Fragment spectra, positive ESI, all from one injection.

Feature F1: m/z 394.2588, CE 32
376.2301	100
330.2422	63	C21H32NO2+ (loss of CH2O2 + H2O)
348.2537	49	C21H34NO3+ (loss of CH2O2)
262.1804	14	C16H24NO2+ (loss of C6H12O3)
216.1364	13
280.2245	12
Assignment: Composition C22H36NO5+; not identified further. Estimated probability 0.99. The spectrum may be mixed. RT = 10.9 min

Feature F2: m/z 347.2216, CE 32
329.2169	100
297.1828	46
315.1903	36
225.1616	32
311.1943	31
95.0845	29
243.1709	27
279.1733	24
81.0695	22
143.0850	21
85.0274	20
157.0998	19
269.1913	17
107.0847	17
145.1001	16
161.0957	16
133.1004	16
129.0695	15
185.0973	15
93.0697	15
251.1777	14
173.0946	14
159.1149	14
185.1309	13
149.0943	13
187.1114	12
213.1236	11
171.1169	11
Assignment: Composition C21H31O4+; not identified further. The spectrum may be mixed. RT = 10.9 min

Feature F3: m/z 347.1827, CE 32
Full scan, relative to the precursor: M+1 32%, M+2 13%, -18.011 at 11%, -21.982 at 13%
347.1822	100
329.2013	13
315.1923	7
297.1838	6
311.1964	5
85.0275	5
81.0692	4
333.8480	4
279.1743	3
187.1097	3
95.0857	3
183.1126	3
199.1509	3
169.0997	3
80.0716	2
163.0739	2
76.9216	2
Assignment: Best ion formula, uncertain: C18H28NaO5+. A better scan would help confirm this. RT = 10.9 min

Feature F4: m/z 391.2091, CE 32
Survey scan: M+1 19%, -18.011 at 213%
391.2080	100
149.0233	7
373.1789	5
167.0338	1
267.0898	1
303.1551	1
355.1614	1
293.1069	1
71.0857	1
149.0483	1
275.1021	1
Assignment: Best ion formula, uncertain: C20H32NaO6+. A better scan would help confirm this. RT = 10.9 min

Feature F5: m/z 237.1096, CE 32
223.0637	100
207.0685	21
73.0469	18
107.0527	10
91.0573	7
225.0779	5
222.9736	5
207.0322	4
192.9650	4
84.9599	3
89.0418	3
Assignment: Reads as siloxane background ion. Estimated probability 0.95. The spectrum may be mixed. RT = 10.9 min

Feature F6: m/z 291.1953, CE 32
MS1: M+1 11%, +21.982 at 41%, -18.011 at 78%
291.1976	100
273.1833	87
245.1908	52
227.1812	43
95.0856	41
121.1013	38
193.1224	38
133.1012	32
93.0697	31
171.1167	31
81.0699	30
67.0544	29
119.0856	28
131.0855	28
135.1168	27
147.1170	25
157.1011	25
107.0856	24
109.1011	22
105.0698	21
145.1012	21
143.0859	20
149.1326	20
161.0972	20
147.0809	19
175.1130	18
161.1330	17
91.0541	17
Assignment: Precursor loses CH2O2 to 245.1908. Fragments with one fitting formula: 171.1167 C13H15+, 161.1330 C12H17+, 157.1011 C12H13+, 149.1326 C11H17+, 147.1170 C11H15+, 145.1012 C11H13+, 143.0859 C11H11+, 135.1168 C10H15+, 133.1012 C10H13+, 131.0855 C10H11+, 121.1013 C9H13+, 119.0856 C9H11+, 109.1011 C8H13+, 107.0856 C8H11+, 105.0698 C8H9+, 95.0856 C7H11+, 93.0697 C7H9+, 91.0541 C7H7+, 81.0699 C6H9+, 67.0544 C5H7+. RT = 10.9 min

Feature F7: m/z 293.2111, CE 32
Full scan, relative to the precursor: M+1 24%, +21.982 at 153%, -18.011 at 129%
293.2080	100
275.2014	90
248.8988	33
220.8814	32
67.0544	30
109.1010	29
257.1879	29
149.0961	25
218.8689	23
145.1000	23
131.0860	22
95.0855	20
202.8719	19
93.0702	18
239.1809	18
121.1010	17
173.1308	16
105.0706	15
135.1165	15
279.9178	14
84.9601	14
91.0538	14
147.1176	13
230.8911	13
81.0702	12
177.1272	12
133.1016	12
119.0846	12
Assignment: Precursor loses H2O to 275.2014. Fragments with one fitting formula: 149.0961 C10H13O+, 135.1165 C10H15+, 133.1016 C10H13+, 131.0860 C10H11+, 121.1010 C9H13+, 109.1010 C8H13+, 95.0855 C7H11+, 93.0702 C7H9+, 91.0538 C7H7+, 81.0702 C6H9+, 67.0544 C5H7+. RT = 11.0 min

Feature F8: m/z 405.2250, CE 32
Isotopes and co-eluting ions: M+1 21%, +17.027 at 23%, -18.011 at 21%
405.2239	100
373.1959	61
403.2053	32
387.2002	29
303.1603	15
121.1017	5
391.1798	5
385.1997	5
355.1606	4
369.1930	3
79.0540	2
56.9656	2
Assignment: Ion C21H34NaO6+, likely [M+Na]+ of C21H34O6; structure open. RT = 11.0 min

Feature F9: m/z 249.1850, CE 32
220.9082	100
93.0704	86	C7H9+ (loss of C9H16O2)
119.0860	84	C9H11+ (loss of C7H14O2)
133.1013	78	C10H13+ (loss of C6H12O2)
202.8960	74
188.9694	73
121.1019	67	C9H13+ (loss of C7H12O2)
107.0861	59	C8H11+ (loss of C8H14O2)
231.1376	59
202.9851	58
147.1179	57	C11H15+ (loss of C5H10O2)
170.9582	55
105.0701	53	C8H9+ (loss of C8H16O2)
235.0931	50
95.0855	48	C7H11+ (loss of C9H14O2)
91.0540	47	C7H7+ (loss of C9H18O2)
135.1167	47	C10H15+ (loss of C6H10O2)
99.0807	43	C6H11O+ (loss of C10H14O)
189.1645	43	C14H21+ (loss of C2H4O2)
81.0702	42	C6H9+ (loss of C10H16O2)
231.1800	39
79.0544	37	C6H7+ (loss of C10H18O2)
156.8917	35
220.9945	35
131.0854	34	C10H11+ (loss of C6H14O2)
206.9817	34
147.0810	31	C10H11O+ (loss of C6H14O)
58.9610	31
Assignment: Composition C16H25O2+; not identified further. Estimated probability 1.00. The spectrum may be mixed. RT = 11.0 min

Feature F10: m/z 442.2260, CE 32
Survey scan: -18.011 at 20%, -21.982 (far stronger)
424.2154	100	C22H34NO5S+ (loss of H2O)
442.2279	52	precursor
406.2050	21	C22H32NO4S+ (loss of 2 H2O)
126.0224	8	C2H8NO3S+
299.2047	5	C17H31O2S+ (loss of C5H5NO4)
384.2175	5
95.9096	4
199.0717	4
131.0819	3
Assignment: Composition C22H36NO6S+; not identified further. A better scan would help confirm this. Estimated probability 0.94. RT = 11.0 min.
Candidates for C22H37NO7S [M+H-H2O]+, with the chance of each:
- CCCCCC(O)C=CC1C(O)CC(=O)C1CC=CCCCC(=O)NCCS(=O)(=O)O: 0.15
- something else: 0.85

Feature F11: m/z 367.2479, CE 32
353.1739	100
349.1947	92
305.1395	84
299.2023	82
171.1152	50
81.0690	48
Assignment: Best ion formula, uncertain: C21H35O5+. This ion alone may not settle the call. The spectrum may be mixed. RT = 11.0 min

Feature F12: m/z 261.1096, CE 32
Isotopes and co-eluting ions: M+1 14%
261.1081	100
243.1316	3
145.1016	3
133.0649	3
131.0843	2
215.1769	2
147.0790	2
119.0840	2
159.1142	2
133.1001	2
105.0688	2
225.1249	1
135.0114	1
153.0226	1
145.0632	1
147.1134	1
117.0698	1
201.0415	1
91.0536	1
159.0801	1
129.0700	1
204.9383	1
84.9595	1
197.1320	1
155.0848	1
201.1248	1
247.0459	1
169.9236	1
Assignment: Fragments with one fitting formula: 147.1134 C6H15N2O2+, 145.1016 C11H13+, 117.0698 C9H9+. RT = 11.0 min

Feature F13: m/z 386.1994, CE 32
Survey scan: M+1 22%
122.0272	100	C3H8NO2S+
187.1480	43	C14H19+ (loss of C5H13NO5S)
131.0857	39	C10H11+
247.1697	27	C16H23O2+ (loss of C3H9NO3S)
117.0701	26	C9H9+
91.0543	24	C7H7+
145.1012	23	C11H13+
105.0697	22	C8H9+
81.0698	18	C6H9+
147.1170	18	C11H15+
119.0862	17	C9H11+
93.0703	16	C7H9+
79.0543	15	C6H7+
201.1649	13	C15H21+ (loss of C4H11NO5S)
95.0855	13	C7H11+
133.1012	13	C10H13+
107.0860	12	C8H11+
229.1573	12
354.1718	11
129.0697	11	C10H9+
99.0813	10	C6H11O+
159.1174	9	C12H15+
185.1333	9	C14H17+
121.1018	9	C9H13+
169.1017	8	C13H13+
67.0545	8	C5H7+
211.1478	8	C16H19+ (loss of C3H13NO5S)
109.1015	7	C8H13+
Assignment: Ion C19H32NO5S+, likely [M+H]+ of C19H31NO5S; structure open. Estimated probability 0.81. RT = 11.0 min.
Candidates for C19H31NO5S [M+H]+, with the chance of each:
- CC1CCCC=CC2CCCC2C(O)C(SCC(N)C(=O)O)CC(=O)O1 (in silico): 0.13
- something else: 0.87

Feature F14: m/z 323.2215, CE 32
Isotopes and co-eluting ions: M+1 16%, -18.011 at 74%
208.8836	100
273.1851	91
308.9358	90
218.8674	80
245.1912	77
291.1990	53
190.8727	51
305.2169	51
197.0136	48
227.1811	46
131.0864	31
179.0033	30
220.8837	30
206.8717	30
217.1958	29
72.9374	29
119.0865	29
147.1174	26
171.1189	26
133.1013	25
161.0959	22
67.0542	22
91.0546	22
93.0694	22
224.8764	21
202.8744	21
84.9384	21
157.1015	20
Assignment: Composition C19H31O4+; not identified further. A better scan would help confirm this. Much of the strong signal is not assigned to this ion. RT = 11.0 min

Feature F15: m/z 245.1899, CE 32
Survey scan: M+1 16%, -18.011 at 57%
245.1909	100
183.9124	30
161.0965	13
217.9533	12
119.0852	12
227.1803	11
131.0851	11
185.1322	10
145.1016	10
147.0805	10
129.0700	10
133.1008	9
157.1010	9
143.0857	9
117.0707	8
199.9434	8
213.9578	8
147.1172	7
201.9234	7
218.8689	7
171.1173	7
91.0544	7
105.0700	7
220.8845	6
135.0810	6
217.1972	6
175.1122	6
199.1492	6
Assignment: Precursor loses H2O to 227.1803, C2H6O to 199.1492. Fragments with one fitting formula: 171.1173 C13H15+, 157.1010 C12H13+, 147.1172 C11H15+, 145.1016 C11H13+, 143.0857 C11H11+, 135.0810 C9H11O+, 133.1008 C10H13+, 131.0851 C10H11+, 129.0700 C10H9+, 119.0852 C9H11+, 105.0700 C8H9+, 91.0544 C7H7+. RT = 11.0 min

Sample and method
Instrument: Thermo Q Exactive HF-X Orbitrap
Sample metadata: run type: pooled QC; chromatography: Reversed phase; Acquity UPLC HSS T3 C18 (100 x 2.1mm, 1.8um); material: Seminal plasma
Title: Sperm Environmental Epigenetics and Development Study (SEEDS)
